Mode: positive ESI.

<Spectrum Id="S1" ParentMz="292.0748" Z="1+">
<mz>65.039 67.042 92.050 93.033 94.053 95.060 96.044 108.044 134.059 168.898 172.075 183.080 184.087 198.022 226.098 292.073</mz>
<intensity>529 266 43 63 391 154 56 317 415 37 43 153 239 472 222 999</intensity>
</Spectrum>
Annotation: Fragments with one fitting formula: 108.044 C6H6NO+, 96.044 C5H6NO+, 95.060 C5H7N2+, 93.033 C6H5O+, 92.050 C6H6N+, 65.039 C5H5+. Observed at 8 s.

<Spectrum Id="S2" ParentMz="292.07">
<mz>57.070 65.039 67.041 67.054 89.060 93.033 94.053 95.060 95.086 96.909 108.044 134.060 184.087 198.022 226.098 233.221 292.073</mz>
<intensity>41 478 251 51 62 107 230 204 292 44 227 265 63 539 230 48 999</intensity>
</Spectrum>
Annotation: Fragments with one fitting formula: 134.060 C8H8NO+, 108.044 C6H6NO+, 95.060 C5H7N2+, 93.033 C6H5O+, 89.060 C4H9O2+, 67.054 C5H7+, 65.039 C5H5+, 57.070 C4H9+. Observed at 222 s.

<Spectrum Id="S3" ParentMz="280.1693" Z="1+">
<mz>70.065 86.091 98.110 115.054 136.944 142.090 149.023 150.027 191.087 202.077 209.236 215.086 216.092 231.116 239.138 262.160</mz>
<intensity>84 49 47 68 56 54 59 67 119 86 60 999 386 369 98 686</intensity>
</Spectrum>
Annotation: Fragments with one fitting formula: 115.054 C9H7+, 70.065 C4H8N+. Observed at 99 s.

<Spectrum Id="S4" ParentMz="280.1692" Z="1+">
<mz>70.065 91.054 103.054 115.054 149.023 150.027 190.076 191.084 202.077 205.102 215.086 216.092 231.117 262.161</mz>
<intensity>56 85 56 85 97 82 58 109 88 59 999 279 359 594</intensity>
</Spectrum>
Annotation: Fragments with one fitting formula: 115.054 C9H7+, 91.054 C7H7+, 70.065 C4H8N+. Observed at 51 s.

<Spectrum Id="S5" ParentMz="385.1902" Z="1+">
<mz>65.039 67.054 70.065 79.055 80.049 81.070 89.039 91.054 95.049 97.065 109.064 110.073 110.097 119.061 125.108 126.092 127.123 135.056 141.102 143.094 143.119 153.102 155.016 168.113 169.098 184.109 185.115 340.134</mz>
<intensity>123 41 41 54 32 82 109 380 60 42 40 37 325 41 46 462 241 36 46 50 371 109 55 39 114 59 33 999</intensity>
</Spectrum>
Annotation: Fragments with one fitting formula: 169.098 C8H13N2O2+, 153.102 C8H13N2O+, 127.123 C7H15N2+, 126.092 C7H12NO+, 95.049 C6H7O+, 91.054 C7H7+, 89.039 C7H5+, 81.070 C6H9+, 79.055 C6H7+, 65.039 C5H5+. Often a marker: 91.054 (benzyl or tropylium); isomers are possible. Observed at 305 s.

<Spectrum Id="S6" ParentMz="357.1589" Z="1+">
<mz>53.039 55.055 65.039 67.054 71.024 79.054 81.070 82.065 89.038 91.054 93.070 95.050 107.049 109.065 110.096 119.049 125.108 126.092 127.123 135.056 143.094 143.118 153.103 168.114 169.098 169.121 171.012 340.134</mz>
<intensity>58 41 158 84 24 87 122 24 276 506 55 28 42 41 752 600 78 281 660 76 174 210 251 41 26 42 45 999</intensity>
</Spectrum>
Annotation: Fragments with one fitting formula: 153.103 C8H13N2O+, 127.123 C7H15N2+, 126.092 C7H12NO+, 125.108 C7H13N2+, 93.070 C7H9+, 91.054 C7H7+, 81.070 C6H9+, 79.054 C6H7+, 67.054 C5H7+, 65.039 C5H5+, 53.039 C4H5+. Often a marker: 91.054 (benzyl or tropylium); isomers are possible. Observed at 252 s.

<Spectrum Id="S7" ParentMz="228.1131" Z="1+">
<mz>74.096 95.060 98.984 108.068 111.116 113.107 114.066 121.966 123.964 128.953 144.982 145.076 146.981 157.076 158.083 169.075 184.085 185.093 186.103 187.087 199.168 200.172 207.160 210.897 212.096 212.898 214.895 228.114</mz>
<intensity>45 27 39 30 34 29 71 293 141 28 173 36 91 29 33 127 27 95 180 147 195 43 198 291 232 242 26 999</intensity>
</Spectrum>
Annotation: Fragments with one fitting formula: 157.076 C10H9N2+, 145.076 C9H9N2+, 111.116 C8H15+, 95.060 C5H7N2+, 74.096 C4H12N+. Observed at 56 s.

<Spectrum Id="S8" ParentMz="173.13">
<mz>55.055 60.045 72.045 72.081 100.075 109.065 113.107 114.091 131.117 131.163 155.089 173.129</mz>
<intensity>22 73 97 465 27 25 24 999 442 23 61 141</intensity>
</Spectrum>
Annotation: Fragments with one fitting formula: 114.091 C6H12NO+, 72.081 C4H10N+, 72.045 C3H6NO+, 60.045 C2H6NO+. Observed at 268 s.

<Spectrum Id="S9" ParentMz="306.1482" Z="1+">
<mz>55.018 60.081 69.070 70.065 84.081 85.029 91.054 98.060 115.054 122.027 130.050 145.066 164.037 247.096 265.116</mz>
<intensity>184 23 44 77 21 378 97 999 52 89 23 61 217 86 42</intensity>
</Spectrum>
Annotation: Fragments with one fitting formula: 115.054 C9H7+, 98.060 C5H8NO+, 91.054 C7H7+, 85.029 C4H5O2+, 70.065 C4H8N+. Often a marker: 85.029 (the acylcarnitine marker); isomers are possible. Observed at 271 s.

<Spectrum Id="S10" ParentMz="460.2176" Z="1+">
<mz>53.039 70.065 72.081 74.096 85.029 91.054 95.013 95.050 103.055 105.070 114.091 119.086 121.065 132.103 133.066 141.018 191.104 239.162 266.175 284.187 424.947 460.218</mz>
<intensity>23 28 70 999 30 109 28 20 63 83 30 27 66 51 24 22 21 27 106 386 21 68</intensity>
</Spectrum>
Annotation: Fragments with one fitting formula: 121.065 C8H9O+, 105.070 C8H9+, 103.055 C8H7+, 91.054 C7H7+, 74.096 C4H12N+, 72.081 C4H10N+. Observed at 233 s.

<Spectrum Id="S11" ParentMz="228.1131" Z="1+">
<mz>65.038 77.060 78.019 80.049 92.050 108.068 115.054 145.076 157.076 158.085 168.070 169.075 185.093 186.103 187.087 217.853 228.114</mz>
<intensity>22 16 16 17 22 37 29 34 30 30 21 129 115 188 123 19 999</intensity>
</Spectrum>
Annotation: Fragments with one fitting formula: 157.076 C10H9N2+, 145.076 C9H9N2+, 115.054 C9H7+, 92.050 C6H6N+, 80.049 C5H6N+, 65.038 C5H5+. Observed at 8 s.

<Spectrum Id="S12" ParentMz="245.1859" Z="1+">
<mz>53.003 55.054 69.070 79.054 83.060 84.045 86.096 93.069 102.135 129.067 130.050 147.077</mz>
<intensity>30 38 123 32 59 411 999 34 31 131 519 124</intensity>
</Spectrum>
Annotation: Fragments with one fitting formula: 130.050 C5H8NO3+, 86.096 C5H12N+, 84.045 C4H6NO+, 83.060 C4H7N2+, 69.070 C5H9+. Often a marker: 86.096 (leucine or isoleucine immonium), 84.045 (glutamate or glutamine fragment); isomers are possible. Observed at 250 s.

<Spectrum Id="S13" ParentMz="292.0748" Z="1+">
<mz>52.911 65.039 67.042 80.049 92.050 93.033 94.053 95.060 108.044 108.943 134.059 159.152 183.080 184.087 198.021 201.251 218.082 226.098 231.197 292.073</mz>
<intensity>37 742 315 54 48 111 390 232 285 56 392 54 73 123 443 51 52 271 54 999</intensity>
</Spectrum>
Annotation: Fragments with one fitting formula: 108.044 C6H6NO+, 95.060 C5H7N2+, 93.033 C6H5O+, 92.050 C6H6N+, 80.049 C5H6N+, 65.039 C5H5+. Observed at 57 s.

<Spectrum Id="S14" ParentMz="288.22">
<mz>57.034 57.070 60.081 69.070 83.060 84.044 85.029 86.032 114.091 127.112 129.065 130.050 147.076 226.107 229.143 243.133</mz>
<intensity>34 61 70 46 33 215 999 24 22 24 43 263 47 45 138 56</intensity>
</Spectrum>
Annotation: Fragments with one fitting formula: 85.029 C4H5O2+, 84.044 C4H6NO+, 60.081 C3H10N+, 57.070 C4H9+. Often a marker: 85.029 (the acylcarnitine marker), 84.044 (glutamate or glutamine fragment); isomers are possible. Observed at 260 s.

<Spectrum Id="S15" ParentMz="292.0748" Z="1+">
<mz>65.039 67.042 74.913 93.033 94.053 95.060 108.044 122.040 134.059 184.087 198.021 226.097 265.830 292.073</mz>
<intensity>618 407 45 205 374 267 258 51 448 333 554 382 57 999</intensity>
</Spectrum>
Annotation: Fragments with one fitting formula: 108.044 C6H6NO+, 95.060 C5H7N2+, 93.033 C6H5O+, 65.039 C5H5+. Observed at 200 s.

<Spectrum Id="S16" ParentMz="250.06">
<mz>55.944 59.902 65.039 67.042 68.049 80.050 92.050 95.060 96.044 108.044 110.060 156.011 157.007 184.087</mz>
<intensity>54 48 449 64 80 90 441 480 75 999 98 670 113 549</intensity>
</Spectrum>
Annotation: Fragments with one fitting formula: 110.060 C6H8NO+, 108.044 C6H6NO+, 96.044 C5H6NO+, 95.060 C5H7N2+, 92.050 C6H6N+, 80.050 C5H6N+, 68.049 C4H6N+, 65.039 C5H5+. Observed at 9 s.

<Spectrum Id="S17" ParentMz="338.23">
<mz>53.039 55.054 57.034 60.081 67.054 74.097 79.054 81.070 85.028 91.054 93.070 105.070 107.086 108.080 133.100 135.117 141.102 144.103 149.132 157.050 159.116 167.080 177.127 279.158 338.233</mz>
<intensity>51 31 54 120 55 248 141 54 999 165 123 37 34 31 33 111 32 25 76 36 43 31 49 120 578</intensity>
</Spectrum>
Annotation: Fragments with one fitting formula: 135.117 C10H15+, 93.070 C7H9+, 91.054 C7H7+, 85.028 C4H5O2+, 81.070 C6H9+, 79.054 C6H7+, 74.097 C4H12N+, 67.054 C5H7+, 60.081 C3H10N+, 57.034 C3H5O+, 53.039 C4H5+. Often a marker: 91.054 (benzyl or tropylium), 85.028 (the acylcarnitine marker); isomers are possible. Observed at 260 s.

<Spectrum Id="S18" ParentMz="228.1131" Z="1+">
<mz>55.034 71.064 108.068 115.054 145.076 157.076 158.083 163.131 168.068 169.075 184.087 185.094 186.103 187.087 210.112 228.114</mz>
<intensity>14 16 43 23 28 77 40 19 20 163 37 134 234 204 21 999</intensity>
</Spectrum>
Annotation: Fragments with one fitting formula: 157.076 C10H9N2+, 145.076 C9H9N2+, 115.054 C9H7+. Observed at 119 s.

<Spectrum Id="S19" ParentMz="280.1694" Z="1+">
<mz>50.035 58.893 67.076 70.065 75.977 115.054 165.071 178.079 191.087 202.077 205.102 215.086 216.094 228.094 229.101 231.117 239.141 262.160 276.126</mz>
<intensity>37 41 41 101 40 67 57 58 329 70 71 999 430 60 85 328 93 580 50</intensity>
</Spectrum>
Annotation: Fragments with one fitting formula: 115.054 C9H7+, 70.065 C4H8N+. Observed at 9 s.

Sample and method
Sample origin: Homo sapiens
Mass spectrometer: Q Exactive
Preparation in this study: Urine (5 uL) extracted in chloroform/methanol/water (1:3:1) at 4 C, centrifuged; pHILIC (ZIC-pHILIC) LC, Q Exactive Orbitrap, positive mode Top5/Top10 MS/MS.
Sample: smoking: ExSmoker; clinical group: resistant hypertension patients; extract: chloroform/methanol/water (1:3:1); material: urine; method: pHILIC, Q Exactive, positive mode MS/MS
Project: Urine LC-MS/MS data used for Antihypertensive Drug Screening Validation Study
